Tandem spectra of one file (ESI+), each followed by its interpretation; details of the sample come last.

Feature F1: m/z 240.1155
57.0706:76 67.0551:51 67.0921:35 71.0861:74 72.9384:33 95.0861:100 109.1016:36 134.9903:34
Best ion formula, uncertain: C13H19ClNO+. Retention 5.1 min.
Peaks: 57.0706 C4H9+; 67.0551 C5H7+; 71.0861 C5H11+; 95.0861 C7H11+; 109.1016 C8H13+

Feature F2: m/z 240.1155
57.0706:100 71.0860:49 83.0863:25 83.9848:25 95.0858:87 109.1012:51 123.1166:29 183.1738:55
Best ion formula, uncertain: C13H19ClNO+. Retention 5.2 min.
Peaks: 57.0706 C4H9+; 71.0860 C5H11+; 83.0863 C6H11+; 95.0858 C7H11+; 109.1012 C8H13+; 123.1166 C9H15+

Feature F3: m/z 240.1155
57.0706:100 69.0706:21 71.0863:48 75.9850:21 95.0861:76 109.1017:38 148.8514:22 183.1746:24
Best ion formula, uncertain: C13H19ClNO+. Retention 5.2 min.
Peaks: 57.0706 C4H9+; 69.0706 C5H9+; 71.0863 C5H11+; 95.0861 C7H11+; 109.1017 C8H13+

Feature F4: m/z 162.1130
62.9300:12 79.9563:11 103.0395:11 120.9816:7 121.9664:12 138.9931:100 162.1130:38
Best ion formula, uncertain: C7H16NO3+. The call may need more than this one scan. Some main peaks are unassigned, so the spectrum may be mixed. Retention 5.7 min.

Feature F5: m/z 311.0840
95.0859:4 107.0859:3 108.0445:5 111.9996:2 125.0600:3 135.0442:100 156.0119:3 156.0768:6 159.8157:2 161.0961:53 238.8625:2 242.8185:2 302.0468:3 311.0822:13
Best ion formula, uncertain: C12H15N4O4S+. Retention 6.5 min.
Peaks: 108.0445 C6H6NO+; 135.0442 C8H7O2+; 156.0768 C6H10N3O2+; 311.0822 precursor

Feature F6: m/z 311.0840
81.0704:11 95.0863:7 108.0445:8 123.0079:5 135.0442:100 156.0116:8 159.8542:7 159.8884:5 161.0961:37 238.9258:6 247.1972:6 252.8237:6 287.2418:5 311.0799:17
Best ion formula, uncertain: C12H15N4O4S+. Retention 6.6 min.
Peaks: 81.0704 C6H9+; 95.0863 C7H11+; 108.0445 C6H6NO+; 135.0442 C8H7O2+; 156.0116 C6H6NO2S+; 311.0799 precursor

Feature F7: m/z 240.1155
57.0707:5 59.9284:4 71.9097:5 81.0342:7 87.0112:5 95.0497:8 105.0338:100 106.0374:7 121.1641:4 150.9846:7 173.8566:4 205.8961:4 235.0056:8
Best ion formula, uncertain: C13H19ClNO+. Retention 6.6 min.
Peaks: 57.0707 C4H9+; 81.0342 C5H5O+; 95.0497 C6H7O+; 105.0338 C7H5O+

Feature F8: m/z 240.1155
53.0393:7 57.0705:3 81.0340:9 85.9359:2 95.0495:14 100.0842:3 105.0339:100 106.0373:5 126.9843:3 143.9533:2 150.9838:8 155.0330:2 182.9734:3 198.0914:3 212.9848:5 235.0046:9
Best ion formula, uncertain: C13H19ClNO+. Retention 6.6 min.
Peaks: 53.0393 C4H5+; 81.0340 C5H5O+; 95.0495 C6H7O+; 105.0339 C7H5O+

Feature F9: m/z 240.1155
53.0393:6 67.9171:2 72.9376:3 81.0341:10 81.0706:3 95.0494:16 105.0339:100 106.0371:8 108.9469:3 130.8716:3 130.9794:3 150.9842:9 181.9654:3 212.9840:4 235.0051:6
Best ion formula, uncertain: C13H19ClNO+. Likely class: Benzene and substituted derivatives. Retention 6.6 min.
Peaks: 53.0393 C4H5+; 81.0341 C5H5O+; 95.0494 C6H7O+; 105.0339 C7H5O+

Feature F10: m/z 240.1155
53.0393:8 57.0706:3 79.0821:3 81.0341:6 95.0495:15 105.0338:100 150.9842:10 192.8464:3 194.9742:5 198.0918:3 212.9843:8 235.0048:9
Best ion formula, uncertain: C13H19ClNO+. Retention 6.6 min.
Peaks: 53.0393 C4H5+; 81.0341 C5H5O+; 95.0495 C6H7O+; 105.0338 C7H5O+

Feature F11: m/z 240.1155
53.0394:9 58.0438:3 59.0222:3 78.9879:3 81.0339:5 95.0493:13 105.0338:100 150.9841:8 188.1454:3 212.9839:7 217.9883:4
Best ion formula, uncertain: C13H19ClNO+. Retention 6.7 min.
Peaks: 53.0394 C4H5+; 81.0339 C5H5O+; 95.0493 C6H7O+; 105.0338 C7H5O+

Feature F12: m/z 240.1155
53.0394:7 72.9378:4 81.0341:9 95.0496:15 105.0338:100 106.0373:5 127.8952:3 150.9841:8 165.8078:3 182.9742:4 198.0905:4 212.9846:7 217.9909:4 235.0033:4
Best ion formula, uncertain: C13H19ClNO+. Likely class: Benzene and substituted derivatives. Retention 6.7 min.
Peaks: 53.0394 C4H5+; 81.0341 C5H5O+; 95.0496 C6H7O+; 105.0338 C7H5O+

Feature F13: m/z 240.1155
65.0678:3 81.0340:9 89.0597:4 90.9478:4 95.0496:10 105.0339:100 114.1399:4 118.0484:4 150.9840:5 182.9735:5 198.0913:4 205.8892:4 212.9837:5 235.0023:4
Best ion formula, uncertain: C13H19ClNO+. Retention 6.7 min.
Peaks: 81.0340 C5H5O+; 95.0496 C6H7O+; 105.0339 C7H5O+

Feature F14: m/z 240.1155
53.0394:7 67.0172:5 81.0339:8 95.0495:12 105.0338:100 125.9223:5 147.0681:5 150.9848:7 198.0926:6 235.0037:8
Best ion formula, uncertain: C13H19ClNO+. Retention 6.7 min.
Peaks: 53.0394 C4H5+; 67.0172 C4H3O+; 81.0339 C5H5O+; 95.0495 C6H7O+; 105.0338 C7H5O+

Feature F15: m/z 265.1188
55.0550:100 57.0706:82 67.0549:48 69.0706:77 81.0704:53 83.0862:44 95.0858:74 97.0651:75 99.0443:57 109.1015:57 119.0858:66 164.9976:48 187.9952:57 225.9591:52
Best ion formula, uncertain: C13H17N2O4+. Retention 7.0 min.
Peaks: 55.0550 C4H7+; 57.0706 C4H9+; 67.0549 C5H7+; 69.0706 C5H9+; 81.0704 C6H9+; 83.0862 C6H11+; 95.0858 C7H11+; 97.0651 C6H9O+; 99.0443 C5H7O2+; 109.1015 C8H13+; 119.0858 C9H11+

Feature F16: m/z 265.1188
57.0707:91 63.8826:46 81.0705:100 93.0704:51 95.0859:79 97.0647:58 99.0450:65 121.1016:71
Composition C13H17N2O4+; not identified further. A better scan would help confirm this. Retention 7.1 min.
Peaks: 57.0707 C4H9+; 81.0705 C6H9+; 93.0704 C7H9+; 95.0859 C7H11+; 97.0647 C6H9O+; 99.0450 C5H7O2+; 121.1016 C9H13+

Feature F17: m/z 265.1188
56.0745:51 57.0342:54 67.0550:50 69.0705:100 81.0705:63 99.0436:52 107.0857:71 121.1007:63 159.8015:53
Best ion formula, uncertain: C13H17N2O4+. Retention 7.2 min.
Peaks: 57.0342 C3H5O+; 67.0550 C5H7+; 69.0705 C5H9+; 81.0705 C6H9+; 99.0436 C5H7O2+; 107.0857 C8H11+; 121.1007 C9H13+

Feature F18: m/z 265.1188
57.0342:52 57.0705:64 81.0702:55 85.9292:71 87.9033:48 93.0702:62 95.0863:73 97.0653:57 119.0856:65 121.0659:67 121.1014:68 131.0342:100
Best ion formula, uncertain: C13H17N2O4+. A better scan would help confirm this. Retention 7.3 min.
Peaks: 57.0342 C3H5O+; 57.0705 C4H9+; 81.0702 C6H9+; 93.0702 C7H9+; 95.0863 C7H11+; 97.0653 C6H9O+; 119.0856 C9H11+; 121.1014 C9H13+; 131.0342 C5H7O4+

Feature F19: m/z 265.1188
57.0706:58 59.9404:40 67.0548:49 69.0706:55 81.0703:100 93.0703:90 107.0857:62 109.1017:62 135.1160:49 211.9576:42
Ion C13H17N2O4+, likely [M+H]+ of C13H16N2O4; structure open. Retention 7.3 min.
Peaks: 57.0706 C4H9+; 67.0548 C5H7+; 69.0706 C5H9+; 81.0703 C6H9+; 93.0703 C7H9+; 107.0857 C8H11+; 109.1017 C8H13+; 135.1160 C10H15+

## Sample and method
MS platform: Q Exactive Plus
Preparation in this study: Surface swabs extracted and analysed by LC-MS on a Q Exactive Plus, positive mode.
Sample: method: positive mode, Q Exactive Plus; run type: pooled QC
Title: 06242021-swab-project- -run-by
Tags: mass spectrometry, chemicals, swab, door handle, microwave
